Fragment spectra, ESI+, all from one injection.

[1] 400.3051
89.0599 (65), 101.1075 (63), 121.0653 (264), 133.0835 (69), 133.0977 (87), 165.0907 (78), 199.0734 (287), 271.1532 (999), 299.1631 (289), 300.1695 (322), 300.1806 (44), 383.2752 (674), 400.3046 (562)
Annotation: Ion formula C22H42NO5+; adduct and structure open. A better scan would help confirm this. RT = 76 s

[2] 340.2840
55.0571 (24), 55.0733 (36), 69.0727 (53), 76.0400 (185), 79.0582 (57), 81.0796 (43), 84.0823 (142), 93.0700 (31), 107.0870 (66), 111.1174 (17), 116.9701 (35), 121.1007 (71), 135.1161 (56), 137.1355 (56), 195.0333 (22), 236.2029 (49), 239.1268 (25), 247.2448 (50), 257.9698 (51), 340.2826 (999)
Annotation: A weak lead: FA 18:1 amide of glycine, C20H37NO3, [M+H]+. RT = 78 s

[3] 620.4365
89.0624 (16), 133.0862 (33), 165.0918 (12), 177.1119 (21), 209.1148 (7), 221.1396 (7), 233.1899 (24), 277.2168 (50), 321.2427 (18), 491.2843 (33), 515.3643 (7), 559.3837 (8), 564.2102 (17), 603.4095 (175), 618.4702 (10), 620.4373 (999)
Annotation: Tentatively Igepal CA, CC(C)(C)CC(C)(C)c1ccc(OCCOCCOCCOCCOCCOCCOCCOCCOCCO)cc1 (C32H58O10, [M+NH4]+). Likely class: Benzene and substituted derivatives. (p = 0.56). RT = 65 s.
Peaks:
  620.4373 C32H62NO10+ (precursor)
  603.4095 C32H59O10+
  559.3837 C30H55O9+
  491.2843 C24H43O10+
  321.2427 C20H33O3+
  277.2168 C18H29O2+
  233.1899 C16H25O+
  221.1396 C10H21O5+
  177.1119 C8H17O4+
  165.0918 C10H13O2+
  133.0862 C6H13O3+
Ranked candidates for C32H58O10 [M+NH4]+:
  Igepal CA, CC(C)(C)CC(C)(C)c1ccc(OCCOCCOCCOCCOCCOCCOCCOCCOCCO)cc1, p=0.56
  CCCCCCCCc1ccc(OCCOCCOCCOCCOCCOCCOCCOCCOCCO)cc1, p=0.13
  something else, p=0.31

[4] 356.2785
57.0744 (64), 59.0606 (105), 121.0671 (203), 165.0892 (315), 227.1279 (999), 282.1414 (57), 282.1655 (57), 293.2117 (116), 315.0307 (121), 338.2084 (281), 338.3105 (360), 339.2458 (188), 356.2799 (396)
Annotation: Ion formula C20H38NO4+; adduct and structure open. RT = 78 s

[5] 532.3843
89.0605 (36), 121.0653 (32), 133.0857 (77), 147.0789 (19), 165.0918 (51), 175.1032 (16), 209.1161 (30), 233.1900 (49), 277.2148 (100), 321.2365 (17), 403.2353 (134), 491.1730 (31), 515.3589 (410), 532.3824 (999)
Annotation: [M+NH4]+ of C28H50O8, probably CC(C)(C)CC(C)(C)c1ccc(OCCOCCOCCOCCOCCOCCOCCO)cc1. Likely class: Benzene and substituted derivatives. (p = 0.72). RT = 67 s.
Peaks:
  532.3824 C28H54NO8+ (precursor)
  515.3589 C28H51O8+
  403.2353 C20H35O8+ (piece *c1ccc(OCCOCCOCCOCCOCCOCCOCCO)cc1)
  277.2148 C18H29O2+ (piece *CCOCCOc1ccc(C(C)(C)CC(C)(C)C)cc1)
  233.1900 C16H25O+ (piece *CCOc1ccc(C(C)(C)CC(C)(C)C)cc1)
  209.1161 C12H17O3+
  165.0918 C10H13O2+
  121.0653 C8H9O+
Ranked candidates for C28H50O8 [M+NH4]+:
  CC(C)(C)CC(C)(C)c1ccc(OCCOCCOCCOCCOCCOCCOCCO)cc1, p=0.72
  CCCCCC(C)(C)c1ccc(OCCOCCOCCOCCOCCOCCOCCO)cc1, p=0.03
  something else, p=0.25

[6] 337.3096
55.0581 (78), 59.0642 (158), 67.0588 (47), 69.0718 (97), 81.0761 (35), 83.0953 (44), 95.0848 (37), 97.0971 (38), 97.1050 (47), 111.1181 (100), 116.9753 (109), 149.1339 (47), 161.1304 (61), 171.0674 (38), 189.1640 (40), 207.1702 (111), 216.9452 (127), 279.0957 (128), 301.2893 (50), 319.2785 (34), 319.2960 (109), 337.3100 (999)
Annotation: Ion formula C22H41O2+; adduct and structure open. RT = 74 s

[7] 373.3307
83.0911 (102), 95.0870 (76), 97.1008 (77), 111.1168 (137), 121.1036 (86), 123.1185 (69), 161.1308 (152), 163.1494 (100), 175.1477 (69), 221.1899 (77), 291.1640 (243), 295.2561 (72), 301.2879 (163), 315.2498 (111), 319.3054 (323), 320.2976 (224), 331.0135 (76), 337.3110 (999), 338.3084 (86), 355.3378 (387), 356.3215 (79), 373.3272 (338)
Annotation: C22H45O4+; most likely C22H44O4 as [M+H]+. No structure assigned. RT = 74 s

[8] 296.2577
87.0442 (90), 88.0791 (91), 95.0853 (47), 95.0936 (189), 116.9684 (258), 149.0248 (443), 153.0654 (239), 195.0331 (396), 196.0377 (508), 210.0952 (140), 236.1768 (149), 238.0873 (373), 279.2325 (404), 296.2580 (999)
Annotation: Best ion formula, uncertain: C18H34NO2+. A better scan would help confirm this. RT = 91 s

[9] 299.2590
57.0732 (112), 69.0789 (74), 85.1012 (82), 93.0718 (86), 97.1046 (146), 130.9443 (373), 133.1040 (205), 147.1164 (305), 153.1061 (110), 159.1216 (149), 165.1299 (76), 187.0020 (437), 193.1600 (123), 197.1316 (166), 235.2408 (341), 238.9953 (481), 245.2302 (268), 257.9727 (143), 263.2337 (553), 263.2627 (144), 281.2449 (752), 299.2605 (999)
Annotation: Fragments with one fitting formula: 85.1012 C6H13+. RT = 71 s

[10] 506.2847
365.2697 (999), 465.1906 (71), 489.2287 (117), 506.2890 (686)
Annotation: Best ion formula, uncertain: C24H45NO8P+. A better scan would help confirm this. (p = 0.69). RT = 87 s.
Peaks:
  506.2890 C24H45NO8P+ (precursor)
  365.2697 C22H37O4+

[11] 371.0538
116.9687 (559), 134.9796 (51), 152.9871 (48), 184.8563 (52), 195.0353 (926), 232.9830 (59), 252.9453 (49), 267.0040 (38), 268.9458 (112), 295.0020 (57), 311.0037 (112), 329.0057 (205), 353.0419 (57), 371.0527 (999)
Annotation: Reads as metal adduct ion. (p = 0.78). RT = 85 s

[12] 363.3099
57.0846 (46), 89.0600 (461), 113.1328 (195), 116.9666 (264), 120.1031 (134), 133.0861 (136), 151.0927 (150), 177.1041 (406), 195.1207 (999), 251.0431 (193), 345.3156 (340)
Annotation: Fragments with one fitting formula: 113.1328 C8H17+, 89.0600 C4H9O2+. Possible markers: 89.0600 (polyethylene glycol unit). RT = 92 s

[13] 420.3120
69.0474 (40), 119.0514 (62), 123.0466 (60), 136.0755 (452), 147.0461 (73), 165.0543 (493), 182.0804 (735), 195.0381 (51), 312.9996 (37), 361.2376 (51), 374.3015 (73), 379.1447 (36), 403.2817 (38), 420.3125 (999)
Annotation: Ranked ion formulas (unconfirmed): C25H42NO4+ (score 0.79, explains 48%); C22H46NO4S+ (score 0.21, explains 51%). If right, neutral C25H41NO4, [M+H]+. If C25H42NO4+: peaks explained: 361.2376 C22H33O4+, 182.0804 C9H12NO3+, 165.0543 C9H9O3+, 136.0755 C8H10NO+. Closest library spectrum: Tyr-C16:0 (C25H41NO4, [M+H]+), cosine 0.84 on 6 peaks; too weak to name it. RT = 67 s

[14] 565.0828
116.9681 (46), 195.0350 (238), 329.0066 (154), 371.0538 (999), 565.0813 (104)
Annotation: Ranked ion formulas (unconfirmed): C27H22N2O8PS+ (score 0.58, explains 88%); C16H27N2O16P2+ (score 0.17, explains 90%). If right, neutral C27H21N2O8PS, [M+H]+. RT = 87 s

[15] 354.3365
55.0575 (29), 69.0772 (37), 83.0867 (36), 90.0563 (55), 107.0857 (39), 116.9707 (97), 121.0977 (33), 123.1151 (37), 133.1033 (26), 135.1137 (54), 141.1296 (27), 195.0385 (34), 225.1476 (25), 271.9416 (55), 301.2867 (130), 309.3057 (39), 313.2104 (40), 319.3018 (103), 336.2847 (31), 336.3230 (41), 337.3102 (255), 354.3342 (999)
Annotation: Mass differences fit NH3 to 337.3102. Fragments with one fitting formula: 107.0857 C8H11+. RT = 84 s

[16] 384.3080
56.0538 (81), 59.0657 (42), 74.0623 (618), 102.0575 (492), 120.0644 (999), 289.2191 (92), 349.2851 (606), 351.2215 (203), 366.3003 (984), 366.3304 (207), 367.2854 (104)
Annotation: Best ion formula, uncertain: C22H42NO4+. A better scan would help confirm this. RT = 81 s

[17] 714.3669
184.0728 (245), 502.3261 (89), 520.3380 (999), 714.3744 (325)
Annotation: Ranked ion formulas (unconfirmed): C33H57NNaO14+ (score 0.14, explains 87%). RT = 77 s

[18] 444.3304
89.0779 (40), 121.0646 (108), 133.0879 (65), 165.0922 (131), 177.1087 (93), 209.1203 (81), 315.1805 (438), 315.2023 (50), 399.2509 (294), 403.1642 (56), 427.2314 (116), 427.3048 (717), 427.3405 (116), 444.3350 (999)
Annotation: [M+NH4]+ of C24H42O6, probably CC(C)(C)CC(C)(C)c1ccc(OCCOCCOCCOCCOCCO)cc1. (p = 0.75). RT = 74 s.
Peaks:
  444.3350 C24H46NO6+ (precursor)
  427.3048 C24H43O6+
  315.1805 C16H27O6+ (piece *c1ccc(OCCOCCOCCOCCOCCO)cc1)
  209.1203 C15H15N+•
  121.0646 C8H9O+
Ranked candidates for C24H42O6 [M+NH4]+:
  CC(C)(C)CC(C)(C)c1ccc(OCCOCCOCCOCCOCCO)cc1, p=0.75
  something else, p=0.25

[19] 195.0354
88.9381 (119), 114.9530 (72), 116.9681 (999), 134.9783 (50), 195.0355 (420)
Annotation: Reads as inorganic or metal-containing ion. (p = 0.80). RT = 78 s

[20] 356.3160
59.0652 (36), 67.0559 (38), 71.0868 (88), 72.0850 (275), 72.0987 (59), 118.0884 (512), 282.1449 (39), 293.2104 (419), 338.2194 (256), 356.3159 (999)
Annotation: Best ion formula, uncertain: C21H42NO3+. RT = 94 s

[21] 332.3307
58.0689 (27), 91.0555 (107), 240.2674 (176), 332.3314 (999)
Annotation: [M]+ of C23H42N; a weak lead is dodecyl-[(4-ethylphenyl)methyl]-dimethylazanium, CCCCCCCCCCCC[N+](C)(C)Cc1ccc(CC)cc1 or something close to it. Likely class: Benzene and substituted derivatives. A better scan would help confirm this. (p = 0.67). RT = 91 s.
Peaks:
  332.3314 C23H42N+ (precursor)
  240.2674 C16H34N+
Ranked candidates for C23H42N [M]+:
  dodecyl-[(4-ethylphenyl)methyl]-dimethylazanium, CCCCCCCCCCCC[N+](C)(C)Cc1ccc(CC)cc1, p=0.67
  something else, p=0.33

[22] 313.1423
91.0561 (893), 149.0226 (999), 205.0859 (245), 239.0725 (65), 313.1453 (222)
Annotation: [M+H]+ of C19H20O4; probably Benzyl butyl phthalate, CCCCOC(=O)c1ccccc1C(=O)OCc1ccccc1 or a near isomer. Likely class: Benzene and substituted derivatives. A better scan would help confirm this. (p = 0.80). RT = 66 s.
Peaks:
  313.1453 C19H21O4+ (precursor)
  205.0859 C12H13O3+
  149.0226 C8H5O3+
Ranked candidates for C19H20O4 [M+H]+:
  Benzyl butyl phthalate, CCCCOC(=O)c1ccccc1C(=O)OCc1ccccc1, p=0.80
  something else, p=0.20

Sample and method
Species named by the depositors: Homo sapiens/Rattus norvegicus
Method: QTOF positive mode
Study: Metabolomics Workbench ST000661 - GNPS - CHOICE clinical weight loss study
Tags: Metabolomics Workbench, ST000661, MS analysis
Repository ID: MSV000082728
